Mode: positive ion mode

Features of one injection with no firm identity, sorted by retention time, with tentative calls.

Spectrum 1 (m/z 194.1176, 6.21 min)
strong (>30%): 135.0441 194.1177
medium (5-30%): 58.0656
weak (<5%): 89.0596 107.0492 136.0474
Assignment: [M]+ of C11H16NO2; best candidate, uncertain: (4-carboxyphenyl)methyl-trimethylazanium, C[N+](C)(C)Cc1ccc(C(=O)O)cc1.
Peak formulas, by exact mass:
m/z 58.0656 C3H8N+
m/z 107.0492 C7H7O+
m/z 135.0441 C8H7O2+
m/z 194.1177 C11H16NO2+ (precursor)
Possible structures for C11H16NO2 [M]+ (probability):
(4-carboxyphenyl)methyl-trimethylazanium, C[N+](C)(C)Cc1ccc(C(=O)O)cc1, p=0.58
(3-carboxyphenyl)methyl-trimethylazanium, C[N+](C)(C)Cc1cccc(C(=O)O)c1, p=0.06
other, p=0.36

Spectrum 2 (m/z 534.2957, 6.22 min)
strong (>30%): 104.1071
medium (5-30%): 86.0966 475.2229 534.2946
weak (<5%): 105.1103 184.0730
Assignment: Probably LPC 16:0, C24H50NO7P, as [M+K]+.
Peak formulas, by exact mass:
m/z 86.0966 C5H12N+
m/z 104.1071 C5H14NO+
m/z 475.2229 C21H41KO7P+
m/z 534.2946 C24H50KNO7P+ (precursor)

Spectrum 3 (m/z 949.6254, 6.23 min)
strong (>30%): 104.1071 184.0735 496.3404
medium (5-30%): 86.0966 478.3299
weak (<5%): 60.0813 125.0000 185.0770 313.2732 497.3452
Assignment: Small ions: 104.1071 C5H14NO+, 86.0966 C5H12N+. Often a marker: 104.1071 (choline); isomers are possible.

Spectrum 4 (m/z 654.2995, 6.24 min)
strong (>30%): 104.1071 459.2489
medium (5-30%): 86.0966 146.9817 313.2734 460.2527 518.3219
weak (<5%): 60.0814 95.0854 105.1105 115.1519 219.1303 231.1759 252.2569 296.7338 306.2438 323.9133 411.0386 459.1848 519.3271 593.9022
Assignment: Small ions: 104.1071 C5H14NO+, 86.0966 C5H12N+. Often a marker: 104.1071 (choline); isomers are possible.

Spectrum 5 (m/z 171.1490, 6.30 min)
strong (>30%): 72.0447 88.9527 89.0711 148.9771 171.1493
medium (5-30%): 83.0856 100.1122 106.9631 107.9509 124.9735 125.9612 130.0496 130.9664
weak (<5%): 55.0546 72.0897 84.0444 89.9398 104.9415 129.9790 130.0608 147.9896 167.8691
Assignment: C9H19N2O+; most likely C9H18N2O as [M+H]+. No structure assigned. Much of the strong signal is not assigned to this ion.

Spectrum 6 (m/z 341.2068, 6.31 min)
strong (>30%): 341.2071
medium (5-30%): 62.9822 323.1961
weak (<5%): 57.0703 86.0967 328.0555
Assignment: Tentative composition C17H29N2O5+.
Peak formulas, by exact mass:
m/z 57.0703 C4H9+
m/z 86.0967 C5H12N+
m/z 323.1961 C17H27N2O4+
m/z 341.2071 C17H29N2O5+ (precursor)
Possible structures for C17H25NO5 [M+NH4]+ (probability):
4-morpholin-4-yl-1-(2,4,6-trimethoxyphenyl)butan-1-one, COc1cc(OC)c(C(=O)CCCN2CCOCC2)c(OC)c1, p=0.12
other, p=0.88

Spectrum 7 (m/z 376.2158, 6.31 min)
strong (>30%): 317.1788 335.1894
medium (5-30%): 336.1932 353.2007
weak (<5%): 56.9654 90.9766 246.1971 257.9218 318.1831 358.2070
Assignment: Unknown.

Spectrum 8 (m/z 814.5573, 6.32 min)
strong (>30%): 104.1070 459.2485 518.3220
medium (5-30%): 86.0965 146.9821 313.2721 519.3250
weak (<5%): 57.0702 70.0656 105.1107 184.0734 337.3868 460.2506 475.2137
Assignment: Small ions: 104.1070 C5H14NO+, 86.0965 C5H12N+. Often a marker: 104.1070 (choline); isomers are possible.

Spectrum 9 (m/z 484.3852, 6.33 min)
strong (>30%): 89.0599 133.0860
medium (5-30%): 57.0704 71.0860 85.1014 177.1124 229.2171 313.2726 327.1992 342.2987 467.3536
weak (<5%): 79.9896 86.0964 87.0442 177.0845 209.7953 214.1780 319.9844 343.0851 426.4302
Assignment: Tentatively CCCCCCCCCCOCCOCCOCCOCCOCCOCCOCCO or a related isomer (C24H50O8, [M+NH4]+).
Peak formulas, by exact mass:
m/z 57.0704 C4H9+
m/z 71.0860 C5H11+
m/z 85.1014 C6H13+
m/z 87.0442 C4H7O2+
m/z 89.0599 C4H9O2+
m/z 133.0860 C6H13O3+
m/z 177.1124 C8H17O4+
m/z 229.2171 C14H29O2+
Possible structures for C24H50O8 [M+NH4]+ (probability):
CCCCCCCCCCOCCOCCOCCOCCOCCOCCOCCO, p=0.65
other, p=0.35

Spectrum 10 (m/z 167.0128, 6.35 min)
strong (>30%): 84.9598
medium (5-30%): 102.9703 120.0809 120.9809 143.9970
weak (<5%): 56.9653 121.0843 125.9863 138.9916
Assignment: Reads as calcium adduct ion (CaC5H7N2O2+).

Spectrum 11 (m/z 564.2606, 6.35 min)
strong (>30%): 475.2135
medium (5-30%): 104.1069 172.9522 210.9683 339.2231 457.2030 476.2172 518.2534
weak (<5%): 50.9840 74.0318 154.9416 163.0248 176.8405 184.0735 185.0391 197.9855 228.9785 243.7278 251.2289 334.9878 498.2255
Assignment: Small ions: 104.1069 C5H14NO+. Tentative formulas, best first: C27H43NNaO8S+ (score 0.13, explains 82%).

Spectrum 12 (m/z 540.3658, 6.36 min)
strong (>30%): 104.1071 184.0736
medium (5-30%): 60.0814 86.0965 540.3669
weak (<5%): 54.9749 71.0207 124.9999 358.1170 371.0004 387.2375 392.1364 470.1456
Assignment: C26H55NO8P+; most likely C26H54NO8P as [M+H]+. No structure assigned.
Peak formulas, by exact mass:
m/z 60.0814 C3H10N+
m/z 86.0965 C5H12N+
m/z 104.1071 C5H14NO+
m/z 184.0736 C5H15NO4P+
m/z 540.3669 C26H55NO8P+ (precursor)

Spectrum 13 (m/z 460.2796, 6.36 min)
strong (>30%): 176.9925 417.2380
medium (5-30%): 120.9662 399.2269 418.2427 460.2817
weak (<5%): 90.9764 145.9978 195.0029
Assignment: A weak lead: LPE O-16:1, C21H44NO6P, [M+Na]+.
Peak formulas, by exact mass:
m/z 145.9978 C2H6NNaO3P+
m/z 176.9925 C3H7NaO5P+
m/z 195.0029 C3H9NaO6P+
m/z 399.2269 C19H37NaO5P+
m/z 417.2380 C19H39NaO6P+
m/z 460.2817 C21H44NNaO6P+ (precursor)

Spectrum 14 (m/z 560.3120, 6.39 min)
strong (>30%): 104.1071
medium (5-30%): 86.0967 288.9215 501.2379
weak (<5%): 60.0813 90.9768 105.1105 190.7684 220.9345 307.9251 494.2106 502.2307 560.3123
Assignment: Probably LPC 18:1, C26H52NO7P, as [M+K]+.
Peak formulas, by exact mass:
m/z 86.0967 C5H12N+
m/z 104.1071 C5H14NO+
m/z 501.2379 C23H43KO7P+
m/z 560.3123 C26H52KNO7P+ (precursor)

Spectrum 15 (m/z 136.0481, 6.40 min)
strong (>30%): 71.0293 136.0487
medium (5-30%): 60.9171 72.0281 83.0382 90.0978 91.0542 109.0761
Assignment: Tentative composition C4H7N3NaO+. This ion alone may not settle the call.

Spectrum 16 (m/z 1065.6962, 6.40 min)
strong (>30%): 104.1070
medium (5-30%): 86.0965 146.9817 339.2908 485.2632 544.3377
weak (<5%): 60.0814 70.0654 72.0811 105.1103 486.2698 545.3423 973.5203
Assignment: Small ions: 104.1070 C5H14NO+, 86.0965 C5H12N+. Often a marker: 104.1070 (choline), 86.0965 (leucine or isoleucine immonium); isomers are possible.
